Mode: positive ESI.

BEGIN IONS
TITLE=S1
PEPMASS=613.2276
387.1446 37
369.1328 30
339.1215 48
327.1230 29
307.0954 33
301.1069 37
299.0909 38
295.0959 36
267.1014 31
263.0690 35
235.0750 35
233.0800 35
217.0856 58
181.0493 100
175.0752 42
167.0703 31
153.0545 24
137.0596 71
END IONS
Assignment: Fragments with one fitting formula: 153.0545 C8H9O3+. Collision energy 27.5.

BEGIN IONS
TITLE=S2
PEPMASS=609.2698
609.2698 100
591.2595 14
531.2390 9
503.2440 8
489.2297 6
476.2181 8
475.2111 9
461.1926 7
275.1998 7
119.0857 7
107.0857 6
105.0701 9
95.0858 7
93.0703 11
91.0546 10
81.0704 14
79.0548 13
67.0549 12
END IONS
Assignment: Best ion formula, uncertain: C35H37N4O6+. (p = 0.57). Collision energy 27.5.
Peak assignments: 609.2698 precursor | 591.2595 C35H35N4O5+ (loss of H2O) | 531.2390 C33H31N4O3+ (loss of C2H6O3) | 489.2297 C31H29N4O2+ | 476.2181 C27H30N3O5+ | 275.1998 C16H25N3O+• | 119.0857 C9H11+ | 107.0857 C8H11+ | 105.0701 C8H9+ | 95.0858 C7H11+ | 93.0703 C7H9+ | 91.0546 C7H7+ | 81.0704 C6H9+ | 79.0548 C6H7+ | 67.0549 C5H7+

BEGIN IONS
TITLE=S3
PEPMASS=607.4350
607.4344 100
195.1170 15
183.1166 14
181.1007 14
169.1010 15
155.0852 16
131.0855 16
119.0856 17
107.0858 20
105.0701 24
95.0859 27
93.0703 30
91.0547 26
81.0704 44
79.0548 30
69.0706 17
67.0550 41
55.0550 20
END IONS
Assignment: Fragments with one fitting formula: 169.1010 C13H13+, 155.0852 C12H11+, 131.0855 C10H11+, 119.0856 C9H11+, 107.0858 C8H11+, 105.0701 C8H9+, 95.0859 C7H11+, 93.0703 C7H9+, 91.0547 C7H7+, 81.0704 C6H9+, 79.0548 C6H7+. Often a marker: 91.0547 (benzyl or tropylium); isomers are possible. Collision energy 27.5.

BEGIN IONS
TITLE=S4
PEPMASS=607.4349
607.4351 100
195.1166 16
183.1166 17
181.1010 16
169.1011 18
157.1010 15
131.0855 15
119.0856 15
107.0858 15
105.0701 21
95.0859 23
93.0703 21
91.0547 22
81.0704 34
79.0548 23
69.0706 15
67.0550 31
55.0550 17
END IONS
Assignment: Fragments with one fitting formula: 169.1011 C13H13+, 157.1010 C12H13+, 131.0855 C10H11+, 119.0856 C9H11+, 107.0858 C8H11+, 105.0701 C8H9+, 95.0859 C7H11+, 93.0703 C7H9+, 91.0547 C7H7+, 81.0704 C6H9+, 79.0548 C6H7+. Often a marker: 91.0547 (benzyl or tropylium); isomers are possible. Collision energy 27.5.

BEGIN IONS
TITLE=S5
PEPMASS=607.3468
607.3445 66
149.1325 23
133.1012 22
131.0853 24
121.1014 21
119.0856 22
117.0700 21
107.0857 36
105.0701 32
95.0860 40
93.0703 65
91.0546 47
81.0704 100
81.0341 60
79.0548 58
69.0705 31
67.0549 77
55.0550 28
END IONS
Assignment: Fragments with one fitting formula: 149.1325 C11H17+, 133.1012 C10H13+, 131.0853 C10H11+, 121.1014 C9H13+, 119.0856 C9H11+, 117.0700 C9H9+, 107.0857 C8H11+, 105.0701 C8H9+, 95.0860 C7H11+, 93.0703 C7H9+, 91.0546 C7H7+, 81.0704 C6H9+, 81.0341 C5H5O+, 79.0548 C6H7+. Often a marker: 91.0546 (benzyl or tropylium); isomers are possible. Collision energy 27.5.

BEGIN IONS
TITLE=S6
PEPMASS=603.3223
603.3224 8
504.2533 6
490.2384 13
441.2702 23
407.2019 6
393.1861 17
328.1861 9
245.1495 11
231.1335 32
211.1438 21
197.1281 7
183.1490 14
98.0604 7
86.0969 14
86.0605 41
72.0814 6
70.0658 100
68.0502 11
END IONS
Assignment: Mass differences fit C6H10O5 to 441.2702. Fragments with one fitting formula: 98.0604 C5H8NO+, 86.0969 C5H12N+, 86.0605 C4H8NO+, 72.0814 C4H10N+. Collision energy 27.5.

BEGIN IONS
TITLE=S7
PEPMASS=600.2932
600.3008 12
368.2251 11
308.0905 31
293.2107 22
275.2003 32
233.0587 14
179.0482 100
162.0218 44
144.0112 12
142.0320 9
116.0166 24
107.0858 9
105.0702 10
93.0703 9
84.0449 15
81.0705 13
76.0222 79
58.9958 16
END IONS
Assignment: Best ion formula, uncertain: C28H46N3O9S+. (p = 0.86). Collision energy 27.5.
Peak assignments: 600.3008 precursor | 368.2251 C20H34NO3S+ | 308.0905 C10H18N3O6S+ | 293.2107 C18H29O3+ | 275.2003 C18H27O2+ | 179.0482 C5H11N2O3S+ | 162.0218 C5H8NO3S+ | 144.0112 C5H6NO2S+ | 142.0320 C6H8NOS+ | 116.0166 C4H6NOS+ | 107.0858 C8H11+ | 105.0702 C8H9+ | 93.0703 C7H9+ | 84.0449 C4H6NO+ | 81.0705 C6H9+ | 76.0222 C2H6NS+ | 58.9958 C2H3S+

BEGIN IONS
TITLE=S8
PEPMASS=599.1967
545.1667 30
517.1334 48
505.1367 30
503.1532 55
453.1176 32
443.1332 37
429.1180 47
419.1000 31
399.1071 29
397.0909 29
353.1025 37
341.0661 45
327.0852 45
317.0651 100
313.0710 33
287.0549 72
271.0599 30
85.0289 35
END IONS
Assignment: Mass differences fit 3 H2O to 545.1667. Fragments with one fitting formula: 85.0289 C4H5O2+. Collision energy 27.5.

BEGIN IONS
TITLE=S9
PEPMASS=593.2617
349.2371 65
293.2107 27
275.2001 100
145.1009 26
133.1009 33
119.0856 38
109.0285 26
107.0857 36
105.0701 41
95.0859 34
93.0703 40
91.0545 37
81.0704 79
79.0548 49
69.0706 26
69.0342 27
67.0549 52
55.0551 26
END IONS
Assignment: Candidate ion formulas, none certain: C27H45O12S+ 0.83. If C27H45O12S+: assigned ions: 349.2371 C21H33O4+, 293.2107 C18H29O3+, 275.2001 C18H27O2+, 145.1009 C11H13+, 133.1009 C10H13+, 119.0856 C9H11+, 109.0285 C6H5O2+, 107.0857 C8H11+, 105.0701 C8H9+, 95.0859 C7H11+, 93.0703 C7H9+, 91.0545 C7H7+, 81.0704 C6H9+, 79.0548 C6H7+, 69.0706 C5H9+, 69.0342 C4H5O+, 67.0549 C5H7+, 55.0551 C4H7+. Collision energy 27.5.

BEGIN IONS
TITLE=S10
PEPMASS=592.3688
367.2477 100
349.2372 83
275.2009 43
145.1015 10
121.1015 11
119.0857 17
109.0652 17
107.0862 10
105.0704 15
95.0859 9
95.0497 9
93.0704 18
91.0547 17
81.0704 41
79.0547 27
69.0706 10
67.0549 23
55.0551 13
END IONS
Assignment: Fragments with one fitting formula: 145.1015 C11H13+, 121.1015 C9H13+, 119.0857 C9H11+, 109.0652 C7H9O+, 107.0862 C8H11+, 105.0704 C8H9+, 95.0859 C7H11+, 95.0497 C6H7O+, 93.0704 C7H9+, 91.0547 C7H7+, 81.0704 C6H9+, 79.0547 C6H7+. Often a marker: 91.0547 (benzyl or tropylium); isomers are possible. Candidate ion formulas, none certain: C29H54NO11+ 0.47. Collision energy 27.5.

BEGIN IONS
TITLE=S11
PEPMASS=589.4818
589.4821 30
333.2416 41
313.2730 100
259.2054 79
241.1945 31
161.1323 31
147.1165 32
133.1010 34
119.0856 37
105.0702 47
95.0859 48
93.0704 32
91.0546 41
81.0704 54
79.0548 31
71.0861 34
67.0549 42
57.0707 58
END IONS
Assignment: Ion formula C37H65O5+; adduct and structure open. (p = 0.99). Collision energy 27.5.
Peak assignments: 589.4821 precursor | 259.2054 C18H27O+ | 241.1945 C18H25+ | 161.1323 C12H17+ | 147.1165 C11H15+ | 133.1010 C10H13+ | 119.0856 C9H11+ | 105.0702 C8H9+ | 95.0859 C7H11+ | 93.0704 C7H9+ | 91.0546 C7H7+ | 81.0704 C6H9+ | 79.0548 C6H7+ | 71.0861 C5H11+ | 67.0549 C5H7+ | 57.0707 C4H9+

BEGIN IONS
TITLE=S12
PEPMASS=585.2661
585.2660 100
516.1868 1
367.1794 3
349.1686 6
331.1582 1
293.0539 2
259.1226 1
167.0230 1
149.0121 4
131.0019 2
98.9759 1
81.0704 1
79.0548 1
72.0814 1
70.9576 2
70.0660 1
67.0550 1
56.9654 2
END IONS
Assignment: Fragments with one fitting formula: 81.0704 C6H9+, 79.0548 C6H7+. Collision energy 27.5.

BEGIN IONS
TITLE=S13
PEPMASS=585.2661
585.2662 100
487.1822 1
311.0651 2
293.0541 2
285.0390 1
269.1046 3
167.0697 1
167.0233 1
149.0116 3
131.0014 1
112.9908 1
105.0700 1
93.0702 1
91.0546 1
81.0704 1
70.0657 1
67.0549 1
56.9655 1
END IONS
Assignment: Fragments with one fitting formula: 105.0700 C8H9+, 93.0702 C7H9+, 91.0546 C7H7+, 81.0704 C6H9+, 70.0657 C4H8N+. Often a marker: 91.0546 (benzyl or tropylium), 70.0657 (proline immonium); isomers are possible. Collision energy 27.5.

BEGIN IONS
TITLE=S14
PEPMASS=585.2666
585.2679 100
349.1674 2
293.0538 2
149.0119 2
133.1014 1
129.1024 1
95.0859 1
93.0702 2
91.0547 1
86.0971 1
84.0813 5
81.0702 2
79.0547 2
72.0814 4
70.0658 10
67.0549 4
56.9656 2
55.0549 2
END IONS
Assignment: Fragments with one fitting formula: 133.1014 C10H13+, 129.1024 C6H13N2O+, 95.0859 C7H11+, 93.0702 C7H9+, 91.0547 C7H7+, 86.0971 C5H12N+, 84.0813 C5H10N+, 81.0702 C6H9+, 79.0547 C6H7+, 72.0814 C4H10N+. Often a marker: 84.0813 (lysine or pipecolate immonium); isomers are possible. Collision energy 27.5.

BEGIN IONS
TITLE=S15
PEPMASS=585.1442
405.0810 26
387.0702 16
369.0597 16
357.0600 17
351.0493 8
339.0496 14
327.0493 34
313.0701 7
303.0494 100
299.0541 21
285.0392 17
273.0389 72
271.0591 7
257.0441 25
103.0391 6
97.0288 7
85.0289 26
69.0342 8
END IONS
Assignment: [M+H]+ of C25H28O16; a weak lead is O=c1c2cc(O)c(OC3OC(CO)C(O)C(O)C3O)cc2oc2cc(O)c(C3OC(CO)C(O)C(O)C3O)c(O)c12 or something close to it. (p = 0.52). Collision energy 27.5.
Candidates for C25H28O16 [M+H]+, with the chance of each: Neomangiferin, O=c1c2cc(OC3OC(CO)C(O)C(O)C3O)c(O)cc2oc2cc(O)c(C3OC(CO)C(O)C(O)C3O)c(O)c12 (14%) | O=c1c2cc(O)c(OC3OC(CO)C(O)C(O)C3O)cc2oc2cc(O)c(C3OC(CO)C(O)C(O)C3O)c(O)c12 (6%) | none of these (80%)
Peak assignments: 405.0810 C19H17O10+ | 357.0600 C18H13O8+ | 327.0493 C17H11O7+ | 313.0701 C17H13O6+ | 303.0494 C15H11O7+ | 285.0392 C15H9O6+ | 273.0389 C14H9O6+ | 257.0441 C14H9O5+ | 103.0391 C4H7O3+ | 97.0288 C5H5O2+ | 85.0289 C4H5O2+ | 69.0342 C4H5O+

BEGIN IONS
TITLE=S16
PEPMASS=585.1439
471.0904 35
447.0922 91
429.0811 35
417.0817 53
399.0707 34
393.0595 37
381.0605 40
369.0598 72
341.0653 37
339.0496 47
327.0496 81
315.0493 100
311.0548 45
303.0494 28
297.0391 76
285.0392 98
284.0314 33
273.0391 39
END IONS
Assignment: Likely formula C25H28O16 ([M+H]+, ion C25H29O16+). (p = 0.83). Collision energy 27.5.
Peak assignments: 447.0922 C21H19O11+ | 417.0817 C20H17O10+ | 341.0653 C18H13O7+ | 327.0496 C17H11O7+ | 315.0493 C16H11O7+ | 311.0548 C17H11O6+ | 303.0494 C15H11O7+ | 297.0391 C16H9O6+ | 285.0392 C15H9O6+ | 284.0314 C15H8O6+• | 273.0391 C14H9O6+

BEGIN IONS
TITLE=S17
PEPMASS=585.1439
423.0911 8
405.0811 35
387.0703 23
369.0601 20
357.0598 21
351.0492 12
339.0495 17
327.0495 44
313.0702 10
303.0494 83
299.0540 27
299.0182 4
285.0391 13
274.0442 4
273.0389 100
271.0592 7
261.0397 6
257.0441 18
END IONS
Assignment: [M+H]+ of C25H28O16; a weak lead is O=c1c2cc(O)c(OC3OC(CO)C(O)C(O)C3O)cc2oc2cc(O)c(C3OC(CO)C(O)C(O)C3O)c(O)c12 or something close to it. (p = 0.52). Collision energy 27.5.
Candidates for C25H28O16 [M+H]+, with the chance of each: Neomangiferin, O=c1c2cc(OC3OC(CO)C(O)C(O)C3O)c(O)cc2oc2cc(O)c(C3OC(CO)C(O)C(O)C3O)c(O)c12 (14%) | O=c1c2cc(O)c(OC3OC(CO)C(O)C(O)C3O)cc2oc2cc(O)c(C3OC(CO)C(O)C(O)C3O)c(O)c12 (6%) | none of these (80%)
Peak assignments: 405.0811 C19H17O10+ | 357.0598 C18H13O8+ | 327.0495 C17H11O7+ | 313.0702 C17H13O6+ | 303.0494 C15H11O7+ | 285.0391 C15H9O6+ | 273.0389 C14H9O6+ | 261.0397 C13H9O6+ | 257.0441 C14H9O5+

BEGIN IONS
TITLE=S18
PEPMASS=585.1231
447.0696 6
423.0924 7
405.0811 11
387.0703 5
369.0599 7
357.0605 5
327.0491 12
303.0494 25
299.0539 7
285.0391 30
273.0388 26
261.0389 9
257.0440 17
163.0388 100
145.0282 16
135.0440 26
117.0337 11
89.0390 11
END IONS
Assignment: [M+H]+ of C28H24O14; a weak lead is O=C(C=Cc1ccc(O)c(O)c1)OC1C(c2c(O)cc3oc4cc(O)c(O)cc4c(=O)c3c2O)OC(CO)C(O)C1O or something close to it. (p = 0.52). Collision energy 27.5.
Candidates for C28H24O14 [M+H]+, with the chance of each: O=C(C=Cc1ccc(O)c(O)c1)OC1C(c2c(O)cc3oc4cc(O)c(O)cc4c(=O)c3c2O)OC(CO)C(O)C1O (26%) | none of these (74%)
Peak assignments: 423.0924 C19H19O11+ | 405.0811 C19H17O10+ | 369.0599 C19H13O8+ | 357.0605 C18H13O8+ | 303.0494 C15H11O7+ | 285.0391 C15H9O6+ | 273.0388 C14H9O6+ | 261.0389 C13H9O6+ | 257.0440 C14H9O5+ | 163.0388 C9H7O3+ | 145.0282 C9H5O2+ | 135.0440 C8H7O2+ | 117.0337 C8H5O+ | 89.0390 C7H5+

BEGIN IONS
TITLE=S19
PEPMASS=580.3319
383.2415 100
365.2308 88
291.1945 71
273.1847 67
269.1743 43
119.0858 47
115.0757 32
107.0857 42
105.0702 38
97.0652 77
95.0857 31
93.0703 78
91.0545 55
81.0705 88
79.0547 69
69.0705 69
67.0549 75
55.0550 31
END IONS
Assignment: Likely formula C27H46O12 ([M+NH4]+, ion C27H50NO12+). (p = 0.95). Collision energy 27.5.
Peak assignments: 273.1847 C18H25O2+ | 269.1743 C15H25O4+ | 119.0858 C9H11+ | 115.0757 C6H11O2+ | 107.0857 C8H11+ | 105.0702 C8H9+ | 97.0652 C6H9O+ | 95.0857 C7H11+ | 93.0703 C7H9+ | 91.0545 C7H7+ | 81.0705 C6H9+ | 79.0547 C6H7+ | 69.0705 C5H9+ | 67.0549 C5H7+ | 55.0550 C4H7+

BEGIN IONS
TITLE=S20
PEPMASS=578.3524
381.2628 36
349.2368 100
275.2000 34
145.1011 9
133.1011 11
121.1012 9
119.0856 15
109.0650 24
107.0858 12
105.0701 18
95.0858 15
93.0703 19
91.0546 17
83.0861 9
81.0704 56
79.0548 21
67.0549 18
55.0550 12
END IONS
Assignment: Likely formula C28H48O11 ([M+NH4]+, ion C28H52NO11+). (p = 0.90). Collision energy 27.5.
Peak assignments: 275.2000 C18H27O2+ | 145.1011 C11H13+ | 133.1011 C10H13+ | 121.1012 C9H13+ | 119.0856 C9H11+ | 109.0650 C7H9O+ | 107.0858 C8H11+ | 105.0701 C8H9+ | 95.0858 C7H11+ | 93.0703 C7H9+ | 91.0546 C7H7+ | 83.0861 C6H11+ | 81.0704 C6H9+ | 79.0548 C6H7+ | 67.0549 C5H7+ | 55.0550 C4H7+

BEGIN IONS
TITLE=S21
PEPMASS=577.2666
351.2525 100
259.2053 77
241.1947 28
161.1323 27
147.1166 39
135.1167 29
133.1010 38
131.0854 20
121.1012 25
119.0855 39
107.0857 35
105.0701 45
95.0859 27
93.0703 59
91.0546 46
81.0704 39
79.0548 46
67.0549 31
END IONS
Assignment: Tentatively the lipid SQMG 18:4 (C27H44O11S, [M+H]+). (p = 0.78). Collision energy 27.5.
Peak assignments: 351.2525 C21H35O4+ | 259.2053 C18H27O+ | 241.1947 C18H25+ | 161.1323 C12H17+ | 147.1166 C11H15+ | 135.1167 C10H15+ | 133.1010 C10H13+ | 131.0854 C10H11+ | 121.1012 C9H13+ | 119.0855 C9H11+ | 107.0857 C8H11+ | 105.0701 C8H9+ | 95.0859 C7H11+ | 93.0703 C7H9+ | 91.0546 C7H7+ | 81.0704 C6H9+ | 79.0548 C6H7+ | 67.0549 C5H7+

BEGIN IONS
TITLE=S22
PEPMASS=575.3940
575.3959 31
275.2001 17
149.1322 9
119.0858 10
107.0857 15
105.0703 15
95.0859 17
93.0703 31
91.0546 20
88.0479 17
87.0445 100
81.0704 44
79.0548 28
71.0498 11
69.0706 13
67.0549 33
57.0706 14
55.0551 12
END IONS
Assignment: Best ion formula, uncertain: C34H55O7+. The call may need more than this one scan. (p = 0.53). Collision energy 27.5.
Peak assignments: 575.3959 precursor | 275.2001 C18H27O2+ | 149.1322 C11H17+ | 119.0858 C9H11+ | 107.0857 C8H11+ | 105.0703 C8H9+ | 95.0859 C7H11+ | 93.0703 C7H9+ | 91.0546 C7H7+ | 87.0445 C4H7O2+ | 81.0704 C6H9+ | 79.0548 C6H7+ | 71.0498 C4H7O+ | 69.0706 C5H9+ | 67.0549 C5H7+ | 57.0706 C4H9+ | 55.0551 C4H7+

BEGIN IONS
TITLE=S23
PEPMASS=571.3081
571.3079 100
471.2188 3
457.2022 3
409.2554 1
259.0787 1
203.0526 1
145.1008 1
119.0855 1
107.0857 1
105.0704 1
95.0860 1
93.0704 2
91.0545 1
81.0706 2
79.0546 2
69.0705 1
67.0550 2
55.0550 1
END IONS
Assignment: Mass differences fit C6H10O5 to 409.2554. Fragments with one fitting formula: 119.0855 C9H11+, 107.0857 C8H11+, 105.0704 C8H9+, 95.0860 C7H11+, 93.0704 C7H9+, 91.0545 C7H7+, 79.0546 C6H7+, 69.0705 C5H9+. Often a marker: 91.0545 (benzyl or tropylium); isomers are possible. Collision energy 27.5.

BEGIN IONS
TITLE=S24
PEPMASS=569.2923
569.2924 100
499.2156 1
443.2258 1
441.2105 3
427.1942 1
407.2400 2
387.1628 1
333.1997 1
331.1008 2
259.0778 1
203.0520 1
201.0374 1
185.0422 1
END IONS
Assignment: Likely formula C27H46O11 ([M+Na]+, ion C27H46NaO11+). (p = 0.88). Collision energy 27.5.
Peak assignments: 569.2924 precursor | 499.2156 C22H36NaO11+ (loss of C5H10) | 443.2258 C20H36NaO9+ | 441.2105 C20H34NaO9+ | 427.1942 C19H32NaO9+ | 407.2400 C21H36NaO6+ | 387.1628 C16H28NaO9+ | 331.1008 C12H20NaO9+ | 203.0520 C6H12NaO6+ | 201.0374 C6H10NaO6+ | 185.0422 C6H10NaO5+

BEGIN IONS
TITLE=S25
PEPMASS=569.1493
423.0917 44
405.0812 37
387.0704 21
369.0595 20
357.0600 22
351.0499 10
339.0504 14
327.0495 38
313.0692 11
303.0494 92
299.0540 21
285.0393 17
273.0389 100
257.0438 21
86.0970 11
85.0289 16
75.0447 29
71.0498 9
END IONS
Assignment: Mass differences fit C6H10O4 to 423.0917. Fragments with one fitting formula: 86.0970 C5H12N+, 85.0289 C4H5O2+, 75.0447 C3H7O2+. Collision energy 27.5.

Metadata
Source given for the study: Bombax ceiba
Mass spectrometer: Q Exactive
Dataset: Reference metabolome of Bombax ceiba, several tissues, redundant spectra removed
